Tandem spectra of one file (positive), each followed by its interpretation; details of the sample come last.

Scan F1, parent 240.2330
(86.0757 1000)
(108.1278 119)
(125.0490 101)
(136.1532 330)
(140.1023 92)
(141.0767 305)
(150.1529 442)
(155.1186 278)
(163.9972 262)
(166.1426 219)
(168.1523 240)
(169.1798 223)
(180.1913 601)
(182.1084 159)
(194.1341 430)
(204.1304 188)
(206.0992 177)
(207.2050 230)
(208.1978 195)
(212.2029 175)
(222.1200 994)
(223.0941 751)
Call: Ion formula probably C15H30NO+. This scan alone may not settle the call. Much of the strong signal is not assigned to this ion. Observed at 1806 s.

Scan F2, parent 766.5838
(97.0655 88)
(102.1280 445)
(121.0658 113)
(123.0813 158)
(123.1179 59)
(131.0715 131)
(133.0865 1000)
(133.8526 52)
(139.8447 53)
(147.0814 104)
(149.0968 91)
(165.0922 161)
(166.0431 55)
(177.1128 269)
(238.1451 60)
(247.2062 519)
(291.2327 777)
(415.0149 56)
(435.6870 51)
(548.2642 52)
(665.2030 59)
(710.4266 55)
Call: Small ions: 165.0922 C10H13O2+, 149.0968 C10H13O+, 133.0865 C6H13O3+, 123.1179 C9H15+, 123.0813 C8H11O+, 121.0658 C8H9O+, 102.1280 C6H16N+, 97.0655 C6H9O+. Possible markers: 133.0865 (polyethylene glycol unit). Formula: undetermined. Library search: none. Observed at 1808 s.

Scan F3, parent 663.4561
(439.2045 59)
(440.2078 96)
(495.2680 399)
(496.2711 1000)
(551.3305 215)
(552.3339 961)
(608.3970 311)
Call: Likely Tris(2,4-di-tert-butylphenyl)phosphate, CC(C)(C)c1ccc(OP(=O)(Oc2ccc(C(C)(C)C)cc2C(C)(C)C)Oc2ccc(C(C)(C)C)cc2C(C)(C)C)c(C(C)(C)C)c1 (C42H63O4P, [M+H]+). Observed at 1805 s.

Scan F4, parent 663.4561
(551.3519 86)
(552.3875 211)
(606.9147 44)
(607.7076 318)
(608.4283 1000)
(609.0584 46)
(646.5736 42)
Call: The ion is C42H64O4P+. This scan alone may not settle the call. Observed at 1805 s.

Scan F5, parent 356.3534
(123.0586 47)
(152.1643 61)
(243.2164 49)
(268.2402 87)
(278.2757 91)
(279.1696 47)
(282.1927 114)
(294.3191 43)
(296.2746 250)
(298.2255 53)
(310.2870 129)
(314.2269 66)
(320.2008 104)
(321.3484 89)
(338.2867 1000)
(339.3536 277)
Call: Ion formula probably C22H46NO2+. Much of the strong signal is not assigned to this ion. Observed at 1807 s.

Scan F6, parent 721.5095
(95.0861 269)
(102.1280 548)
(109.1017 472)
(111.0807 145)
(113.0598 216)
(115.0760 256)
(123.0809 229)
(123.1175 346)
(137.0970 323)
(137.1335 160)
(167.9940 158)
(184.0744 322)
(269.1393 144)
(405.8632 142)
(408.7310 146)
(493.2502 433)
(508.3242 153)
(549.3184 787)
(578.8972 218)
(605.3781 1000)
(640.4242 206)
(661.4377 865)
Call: Small ions: 137.1335 C10H17+, 137.0970 C9H13O+, 123.1175 C9H15+, 123.0809 C8H11O+, 115.0760 C6H11O2+, 113.0598 C6H9O2+, 111.0807 C7H11O+, 109.1017 C8H13+, 102.1280 C6H16N+, 95.0861 C7H11+. Formula: undetermined. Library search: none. Observed at 1807 s.

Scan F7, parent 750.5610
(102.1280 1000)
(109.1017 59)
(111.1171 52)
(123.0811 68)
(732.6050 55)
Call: Small ions: 123.0811 C8H11O+, 111.1171 C8H15+, 109.1017 C8H13+, 102.1280 C6H16N+. Formula candidates: C47H77NO4P+ 0.08. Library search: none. Observed at 1806 s.

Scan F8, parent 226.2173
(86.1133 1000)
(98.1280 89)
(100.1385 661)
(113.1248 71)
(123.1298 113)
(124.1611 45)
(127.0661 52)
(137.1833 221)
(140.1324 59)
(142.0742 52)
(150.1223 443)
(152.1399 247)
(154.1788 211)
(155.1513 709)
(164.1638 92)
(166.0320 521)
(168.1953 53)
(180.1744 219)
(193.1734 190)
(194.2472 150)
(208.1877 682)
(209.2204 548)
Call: Ion formula probably C14H28NO+. This scan alone may not settle the call. Much of the strong signal is not assigned to this ion. Observed at 1805 s.

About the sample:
Sample origin: Homo sapiens
Acquired on: LTQ Orbitrap Velos
Preparation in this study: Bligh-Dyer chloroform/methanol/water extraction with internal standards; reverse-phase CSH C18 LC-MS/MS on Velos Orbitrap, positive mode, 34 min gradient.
Time: 24 h
Strain: HEK293T-ACE2
Treatment: SARS-CoV-2 infection (USA-WA1/2020)
Material: cells
Data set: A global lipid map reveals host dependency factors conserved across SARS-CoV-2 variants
